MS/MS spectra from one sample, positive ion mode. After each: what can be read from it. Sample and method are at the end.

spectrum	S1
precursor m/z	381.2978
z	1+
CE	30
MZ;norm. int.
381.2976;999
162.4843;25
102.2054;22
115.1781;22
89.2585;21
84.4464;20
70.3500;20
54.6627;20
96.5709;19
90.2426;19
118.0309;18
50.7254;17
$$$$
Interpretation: Ion formula C21H42NaO4+; adduct and structure open. This ion alone may not settle the call. tR 136 s.

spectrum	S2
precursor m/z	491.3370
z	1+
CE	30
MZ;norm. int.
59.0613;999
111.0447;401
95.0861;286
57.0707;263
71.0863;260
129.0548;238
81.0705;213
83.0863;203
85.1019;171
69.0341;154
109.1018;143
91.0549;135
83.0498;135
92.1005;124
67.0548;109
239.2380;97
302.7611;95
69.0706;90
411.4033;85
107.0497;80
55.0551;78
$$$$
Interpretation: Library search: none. No formula scored well. Small ions: 111.0447 C6H7O2+, 109.1018 C8H13+, 107.0497 C7H7O+, 95.0861 C7H11+, 91.0549 C7H7+, 85.1019 C6H13+, 83.0863 C6H11+, 83.0498 C5H7O+, 81.0705 C6H9+, 71.0863 C5H11+, 69.0706 C5H9+, 69.0341 C4H5O+, 67.0548 C5H7+, 59.0613 C2H7N2+, 57.0707 C4H9+, 55.0551 C4H7+. tR 137 s.

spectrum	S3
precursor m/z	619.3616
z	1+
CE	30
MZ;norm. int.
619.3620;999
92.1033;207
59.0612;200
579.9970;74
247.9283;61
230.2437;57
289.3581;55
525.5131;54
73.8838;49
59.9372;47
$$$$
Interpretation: Ion formula probably C36H52NaO7+. This ion alone may not settle the call. tR 137 s.

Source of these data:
Sample origin: Homo sapiens
Mass spectrometer: Thermo Q Exactive Orbitrap
Method: positive ion mode, C18 reversed phase
Strain: A375
Extract: methanol
Material: melanoma cells
Sample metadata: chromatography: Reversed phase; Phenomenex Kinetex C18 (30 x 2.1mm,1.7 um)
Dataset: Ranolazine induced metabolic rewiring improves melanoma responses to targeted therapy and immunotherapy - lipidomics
